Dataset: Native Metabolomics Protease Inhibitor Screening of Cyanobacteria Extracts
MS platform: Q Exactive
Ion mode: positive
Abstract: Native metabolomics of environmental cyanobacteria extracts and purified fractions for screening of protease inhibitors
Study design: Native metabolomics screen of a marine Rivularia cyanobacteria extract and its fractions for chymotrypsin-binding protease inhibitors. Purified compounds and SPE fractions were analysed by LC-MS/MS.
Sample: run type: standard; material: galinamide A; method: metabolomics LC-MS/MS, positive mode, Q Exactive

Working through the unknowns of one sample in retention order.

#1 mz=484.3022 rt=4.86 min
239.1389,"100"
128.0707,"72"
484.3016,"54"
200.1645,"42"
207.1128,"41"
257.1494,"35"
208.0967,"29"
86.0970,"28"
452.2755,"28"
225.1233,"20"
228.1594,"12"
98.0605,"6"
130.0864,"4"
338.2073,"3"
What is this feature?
Likely formula C24H41N3O7 ([M+H]+, ion C24H42N3O7+).
Annotated peaks: 86.0970: C5H12N+ | 98.0605: C5H8NO+ | 128.0707: C6H10NO2+ | 130.0864: C6H12NO2+ | 200.1645: C11H22NO2+ | 207.1128: C11H15N2O2+ | 208.0967: C11H14NO3+ | 225.1233: C11H17N2O3+ | 228.1594: C12H22NO3+ | 239.1389: C12H19N2O3+ | 257.1494: C12H21N2O4+ | 452.2755: C23H38N3O6+ (loss of CH4O) | 484.3016: precursor

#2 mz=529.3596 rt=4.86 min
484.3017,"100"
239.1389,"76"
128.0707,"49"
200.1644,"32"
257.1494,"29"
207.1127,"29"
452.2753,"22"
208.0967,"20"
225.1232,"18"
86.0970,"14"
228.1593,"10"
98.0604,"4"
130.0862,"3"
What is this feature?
Tentative composition C26H49N4O7+.
Annotated peaks: 86.0970: C5H12N+ | 128.0707: C6H10NO2+ | 200.1644: C11H22NO2+ | 207.1127: C11H15N2O2+ | 208.0967: C11H14NO3+ | 225.1232: C11H17N2O3+ | 228.1593: C12H22NO3+ | 239.1389: C12H19N2O3+ | 257.1494: C12H21N2O4+ | 452.2753: C23H38N3O6+ (loss of C3H11NO) | 484.3017: C24H42N3O7+ (loss of C2H7N)

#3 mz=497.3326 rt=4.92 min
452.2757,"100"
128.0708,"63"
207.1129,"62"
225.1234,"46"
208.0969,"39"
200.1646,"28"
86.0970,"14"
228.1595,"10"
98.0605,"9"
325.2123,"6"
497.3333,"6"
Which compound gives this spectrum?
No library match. Tentative formulas, best first: C25H45N4O6+ (score 0.10, explains 100%). Precursor loses C2H7N to 452.2757. By mass alone: 98.0605 C5H8NO+, 86.0970 C5H12N+.
